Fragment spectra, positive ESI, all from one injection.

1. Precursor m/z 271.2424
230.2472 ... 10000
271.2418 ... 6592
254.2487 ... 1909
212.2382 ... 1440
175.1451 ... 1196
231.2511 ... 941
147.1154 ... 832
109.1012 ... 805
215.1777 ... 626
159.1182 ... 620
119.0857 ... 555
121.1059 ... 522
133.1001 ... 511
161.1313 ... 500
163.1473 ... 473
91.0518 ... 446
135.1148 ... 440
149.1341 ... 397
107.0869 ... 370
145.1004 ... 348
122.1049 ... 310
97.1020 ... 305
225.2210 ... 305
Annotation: Composition C20H31+; not identified further. A better scan would help confirm this. Much of the strong signal is not assigned to this ion. Retention time: 6.0 min.

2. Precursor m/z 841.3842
841.3844 ... 10000 [C39H62NaO18+ precursor]
839.4070 ... 2269
279.2104 ... 1987 [C21H27+]
781.3601 ... 1656 [C37H58NaO16+ (C2H4O2 lost)]
721.3460 ... 1087
782.3640 ... 948
209.1324 ... 569 [C16H17+]
601.2968 ... 538 [C31H46NaO10+]
339.2313 ... 438 [C23H31O2+]
183.1193 ... 415
661.3168 ... 413 [C33H50NaO12+ (C6H12O6 lost)]
722.3434 ... 396
779.3886 ... 393
481.2573 ... 390
719.3635 ... 385
145.0987 ... 376
421.2377 ... 334 [C27H33O4+]
838.3887 ... 332
340.2374 ... 329 [C21H33NaO2+•]
541.2780 ... 301 [C29H42NaO8+]
780.3779 ... 276 [C36H60O18+•]
783.3752 ... 265 [C37H60NaO16+ (C2H2O2 lost)]
159.1149 ... 259
837.4224 ... 259
280.2183 ... 248 [C21H28+•]
121.0981 ... 240
171.1162 ... 198 [C13H15+]
177.1136 ... 198
Annotation: Tentative composition C39H62NaO18+. Another ion of the same compound would help confirm this. Retention time: 6.0 min.

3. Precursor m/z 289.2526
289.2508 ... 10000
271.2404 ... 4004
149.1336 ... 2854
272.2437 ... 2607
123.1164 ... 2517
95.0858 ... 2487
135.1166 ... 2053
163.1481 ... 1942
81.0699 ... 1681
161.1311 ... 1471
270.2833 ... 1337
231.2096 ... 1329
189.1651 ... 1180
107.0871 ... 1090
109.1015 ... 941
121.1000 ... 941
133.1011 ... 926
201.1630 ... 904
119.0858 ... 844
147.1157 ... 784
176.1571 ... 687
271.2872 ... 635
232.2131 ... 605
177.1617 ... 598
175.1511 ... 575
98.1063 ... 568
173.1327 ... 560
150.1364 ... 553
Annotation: Composition C20H33O+; not identified further. Retention time: 6.0 min.

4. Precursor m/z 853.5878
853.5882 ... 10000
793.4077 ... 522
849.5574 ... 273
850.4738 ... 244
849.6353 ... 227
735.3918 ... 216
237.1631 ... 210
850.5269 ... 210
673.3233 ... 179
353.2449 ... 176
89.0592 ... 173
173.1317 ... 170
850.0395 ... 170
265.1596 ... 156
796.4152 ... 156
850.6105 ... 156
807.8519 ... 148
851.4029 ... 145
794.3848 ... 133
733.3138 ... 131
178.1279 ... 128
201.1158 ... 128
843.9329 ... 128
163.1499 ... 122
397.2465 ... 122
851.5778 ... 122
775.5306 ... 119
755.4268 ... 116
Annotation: Tentative composition C42H86NaO15+. Another ion of the same compound would help confirm this. Retention time: 6.0 min.

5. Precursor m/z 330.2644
312.2522 ... 10000 [C18H34NO3+ (H2O lost)]
76.0394 ... 8521 [C2H6NO2+]
330.2654 ... 2756 [C18H36NO4+ precursor]
135.1165 ... 1881 [C10H15+ (C8H21NO4 lost)]
219.2116 ... 1609
237.2221 ... 1503
121.1015 ... 1432 [C9H13+]
313.2568 ... 1148
97.1024 ... 852
83.0855 ... 828 [C6H11+]
220.2092 ... 828
109.0979 ... 580
125.1259 ... 568
123.1168 ... 544 [C9H15+]
135.0933 ... 509
266.2467 ... 509 [C17H32NO+ (CH2O2 + H2O lost)]
294.2415 ... 509 [C18H32NO2+ (2 H2O lost)]
81.0713 ... 473
313.2142 ... 473
127.1133 ... 461
265.1259 ... 426
179.1849 ... 414
98.1073 ... 391
145.1047 ... 391
183.1163 ... 391
238.2250 ... 391
213.2193 ... 367
93.0708 ... 331
Annotation: Likely 3-hydroxyhexadecanoyl glycine, CCCCCCCCCCCCCC(O)CC(=O)NCC(=O)O or a close isomer (C18H35NO4, [M+H]+). Likely class: Carboxylic acids and derivatives. Retention time: 6.0 min.
Ranked candidates for C18H35NO4 [M+H]+: 3-hydroxyhexadecanoyl glycine, CCCCCCCCCCCCCC(O)CC(=O)NCC(=O)O, p=0.79; not listed, p=0.21

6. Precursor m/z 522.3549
203.1789 ... 10000 [C15H23+]
522.3530 ... 3833 [C26H53NO7P+ precursor]
184.0732 ... 2412 [C5H15NO4P+]
465.2457 ... 2249
443.2618 ... 2146
204.1828 ... 1201
405.2255 ... 1082
133.0995 ... 1030
353.3044 ... 1014 [C22H41O3+ (C4H12NO4P lost)]
95.0849 ... 929 [C7H11+]
345.2047 ... 821
133.0835 ... 748
104.1066 ... 742 [C5H14NO+]
383.2391 ... 742
89.0573 ... 719
406.2278 ... 679
221.1939 ... 674
147.1149 ... 668
161.1304 ... 561
124.9985 ... 549
504.3410 ... 544
119.0854 ... 532 [C9H11+]
107.0852 ... 487 [C8H11+]
463.2661 ... 487
135.1142 ... 464
444.2786 ... 442
403.2509 ... 408
466.2567 ... 396
Annotation: Composition C26H53NO7P+; not identified further. Likely class: Glycerophospholipids. A better scan would help confirm this. Retention time: 6.0 min.

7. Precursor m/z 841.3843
841.3830 ... 10000 [C39H62NaO18+ precursor]
839.3985 ... 3511
781.3632 ... 2123
279.2136 ... 1091
782.3674 ... 930
721.3437 ... 904 [C37H53O14+ (C2H9NaO4 lost)]
779.3797 ... 726 [C38H60NaO15+ (CH2O3 lost)]
339.2313 ... 645 [C23H31O2+]
661.3168 ... 484 [C33H50NaO12+ (C6H12O6 lost)]
502.2850 ... 454
195.1202 ... 407
209.1289 ... 407
399.2566 ... 407
135.1183 ... 382
541.2767 ... 365 [C29H42NaO8+]
601.3016 ... 361 [C24H50NaO15+]
838.4885 ... 361
131.0822 ... 352
783.3807 ... 352 [C39H59O16+ (H3NaO2 lost)]
173.1303 ... 310
479.2700 ... 293
181.1001 ... 289 [C14H13+]
719.3643 ... 289
145.0987 ... 284
481.2581 ... 284
838.3816 ... 284
459.2482 ... 280
133.0874 ... 272
Annotation: Tentative composition C39H62NaO18+. Another ion of the same compound would help confirm this. Retention time: 6.0 min.

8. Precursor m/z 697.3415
697.3422 ... 10000 [C33H54NaO14+ precursor]
695.3621 ... 4124
637.3189 ... 1812 [C31H50NaO12+ (C2H4O2 lost)]
577.2986 ... 1228
635.3470 ... 1085
638.3243 ... 832
517.2747 ... 673 [C27H42NaO8+ (C6H12O6 lost)]
159.1171 ... 518 [C12H15+]
515.2974 ... 494 [C28H44NaO7+ (C5H10O7 lost)]
255.2097 ... 481 [C19H27+]
457.2560 ... 404 [C25H38NaO6+]
133.0850 ... 349 [C6H13O3+]
575.3267 ... 335 [C25H51O14+ (C8H3Na lost)]
187.1476 ... 320 [C14H19+]
397.2285 ... 312
639.3202 ... 304
119.0876 ... 298
131.0846 ... 296 [C10H11+]
147.1198 ... 296
455.2818 ... 288
636.3524 ... 280
177.1171 ... 240
199.1495 ... 240
315.2329 ... 217
694.3395 ... 211
516.3047 ... 203
337.2091 ... 193
185.1297 ... 190
Annotation: Tentative composition C33H54NaO14+. A better scan would help confirm this. Retention time: 6.0 min.

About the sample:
Organism or sample type: Homo sapiens
Instrument: maXis impact HD
Extract: 90% ethanol-water
Material: stool (fecal swab)
Method: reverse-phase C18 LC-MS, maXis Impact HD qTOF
Data set: American Gut Phase 1 - Metabolomics
